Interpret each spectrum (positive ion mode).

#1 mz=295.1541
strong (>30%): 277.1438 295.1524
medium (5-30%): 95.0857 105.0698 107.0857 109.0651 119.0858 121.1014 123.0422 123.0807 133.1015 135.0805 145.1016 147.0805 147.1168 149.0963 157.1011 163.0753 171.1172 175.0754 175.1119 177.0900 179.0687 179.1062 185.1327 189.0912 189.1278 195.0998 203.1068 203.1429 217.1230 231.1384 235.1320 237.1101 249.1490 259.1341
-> Neutral losses: H2O to 277.1438, 2 H2O to 259.1341, CH2O2 to 249.1490, CH2O2 + H2O to 231.1384. Fragments with one fitting formula: 171.1172 C13H15+, 157.1011 C12H13+, 149.0963 C10H13O+, 147.1168 C11H15+, 145.1016 C11H13+, 135.0805 C9H11O+, 133.1015 C10H13+, 121.1014 C9H13+, 119.0858 C9H11+, 109.0651 C7H9O+, 107.0857 C8H11+, 105.0698 C8H9+, 95.0857 C7H11+. tR 6.6 min.

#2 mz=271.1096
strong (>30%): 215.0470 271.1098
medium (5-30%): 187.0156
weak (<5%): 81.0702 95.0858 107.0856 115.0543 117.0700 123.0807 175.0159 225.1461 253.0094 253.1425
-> Ion C13H20O4P+, likely [M+H]+ of C13H19O4P; structure open. Estimated probability 0.86. tR 6.6 min.
Peak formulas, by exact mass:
271.1098: C13H20O4P+ precursor
215.0470: C9H12O4P+ loss of C4H8
187.0156: C7H8O4P+ loss of C6H12
117.0700: C9H9+

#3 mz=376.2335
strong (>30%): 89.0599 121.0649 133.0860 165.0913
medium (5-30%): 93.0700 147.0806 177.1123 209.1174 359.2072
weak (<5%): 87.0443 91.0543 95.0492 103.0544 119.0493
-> [M+NH4]+ of C18H30O7, probably OCCOCCOCCOCCOCCOCCOc1ccccc1. Estimated probability 0.78. tR 6.6 min.
Chance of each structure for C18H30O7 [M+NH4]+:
OCCOCCOCCOCCOCCOCCOc1ccccc1: 78%
other: 22%
Peak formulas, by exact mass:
359.2072: C18H31O7+ loss of NH3
177.1123: C8H17O4+
165.0913: C10H13O2+
147.0806: C10H11O+
133.0860: C6H13O3+
121.0649: C8H9O+
93.0700: C7H9+
91.0543: C7H7+
89.0599: C4H9O2+

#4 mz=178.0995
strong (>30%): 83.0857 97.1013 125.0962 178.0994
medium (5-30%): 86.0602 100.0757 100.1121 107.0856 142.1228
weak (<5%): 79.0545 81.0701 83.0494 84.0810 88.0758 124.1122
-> [M+H]+ of C8H16ClNO; best candidate, uncertain: 8-chlorooctanamide, NC(=O)CCCCCCCCl. Likely class: Fatty Acyls. Estimated probability 0.64. tR 6.6 min.
Chance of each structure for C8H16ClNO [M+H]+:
8-chlorooctanamide, NC(=O)CCCCCCCCl: 64%
other: 36%
Peak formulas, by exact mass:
178.0994: C8H17ClNO+ precursor
142.1228: C8H16NO+ loss of HCl
100.1121: C6H14N+ loss of C2H3ClO
100.0757: C5H10NO+ loss of C3H7Cl
97.1013: C7H13+ loss of CH4ClNO
86.0602: C4H8NO+ loss of C4H9Cl
83.0857: C6H11+ loss of C2H6ClNO
81.0701: C6H9+ loss of C2H8ClNO
79.0545: C6H7+ loss of C2H10ClNO

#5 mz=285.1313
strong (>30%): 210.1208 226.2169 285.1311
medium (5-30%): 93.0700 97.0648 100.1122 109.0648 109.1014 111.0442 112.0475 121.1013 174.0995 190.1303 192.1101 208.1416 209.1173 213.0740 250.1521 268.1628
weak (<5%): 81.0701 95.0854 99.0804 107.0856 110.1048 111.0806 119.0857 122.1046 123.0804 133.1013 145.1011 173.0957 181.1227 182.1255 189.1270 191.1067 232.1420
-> Ion formula probably C12H22NaO6+. This ion alone may not settle the call. tR 6.7 min.

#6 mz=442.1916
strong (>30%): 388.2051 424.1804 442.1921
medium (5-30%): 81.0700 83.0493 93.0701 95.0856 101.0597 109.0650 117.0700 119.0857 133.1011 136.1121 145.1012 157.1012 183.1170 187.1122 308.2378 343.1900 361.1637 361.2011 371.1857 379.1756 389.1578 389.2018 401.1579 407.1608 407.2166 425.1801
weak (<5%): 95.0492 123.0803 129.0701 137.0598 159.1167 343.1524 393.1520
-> Neutral losses: H2O to 424.1804. Fragments with one fitting formula: 157.1012 C12H13+, 145.1012 C11H13+, 136.1121 C9H14N+, 133.1011 C10H13+, 119.0857 C9H11+, 117.0700 C9H9+, 109.0650 C7H9O+, 101.0597 C5H9O2+, 95.0856 C7H11+, 93.0701 C7H9+, 83.0493 C5H7O+, 81.0700 C6H9+. tR 6.7 min.

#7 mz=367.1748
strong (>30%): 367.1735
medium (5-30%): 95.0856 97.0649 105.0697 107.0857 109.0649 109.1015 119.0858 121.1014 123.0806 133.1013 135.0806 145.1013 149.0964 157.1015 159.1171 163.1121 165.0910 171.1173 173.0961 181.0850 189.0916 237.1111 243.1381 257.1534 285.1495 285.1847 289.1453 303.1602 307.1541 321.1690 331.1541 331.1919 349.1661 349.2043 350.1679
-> Ion formula probably C19H27O7+. Estimated probability 0.81. tR 6.7 min.
Peak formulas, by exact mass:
367.1735: C19H27O7+ precursor
331.1541: C19H23O5+ loss of 2 H2O
321.1690: C18H25O5+ loss of CH2O2
307.1541: C17H23O5+ loss of C2H4O2
303.1602: C18H23O4+ loss of CH2O2 + H2O
285.1495: C18H21O3+ loss of CH6O4
257.1534: C17H21O2+
243.1381: C16H19O2+
189.0916: C12H13O2+
173.0961: C12H13O+
171.1173: C13H15+
165.0910: C10H13O2+
163.1121: C11H15O+
159.1171: C12H15+
157.1015: C12H13+
149.0964: C10H13O+
145.1013: C11H13+
135.0806: C9H11O+
133.1013: C10H13+
121.1014: C9H13+
119.0858: C9H11+
109.1015: C8H13+
109.0649: C7H9O+
107.0857: C8H11+
105.0697: C8H9+
97.0649: C6H9O+
95.0856: C7H11+

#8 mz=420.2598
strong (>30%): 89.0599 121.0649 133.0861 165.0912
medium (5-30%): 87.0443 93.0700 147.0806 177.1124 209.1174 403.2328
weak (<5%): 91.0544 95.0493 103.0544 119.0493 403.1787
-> [M+NH4]+ of C20H34O8, probably OCCOCCOCCOCCOCCOCCOCCOc1ccccc1. Estimated probability 0.78. tR 6.8 min.
Chance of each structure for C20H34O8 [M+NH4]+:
OCCOCCOCCOCCOCCOCCOCCOc1ccccc1: 78%
other: 22%
Peak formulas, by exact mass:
403.2328: C20H35O8+ loss of NH3
209.1174: C12H17O3+
177.1124: C8H17O4+
165.0912: C10H13O2+
147.0806: C10H11O+
133.0861: C6H13O3+
121.0649: C8H9O+
95.0493: C6H7O+
93.0700: C7H9+
91.0544: C7H7+
89.0599: C4H9O2+
87.0443: C4H7O2+

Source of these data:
Source given for the study: environmental samples
Mass spectrometer: Q Exactive
Sample metadata: extract: PPL solid-phase extraction, methanol eluate; setting: dark incubation experiment; material: seawater dissolved organic matter extract; time: initial
Study: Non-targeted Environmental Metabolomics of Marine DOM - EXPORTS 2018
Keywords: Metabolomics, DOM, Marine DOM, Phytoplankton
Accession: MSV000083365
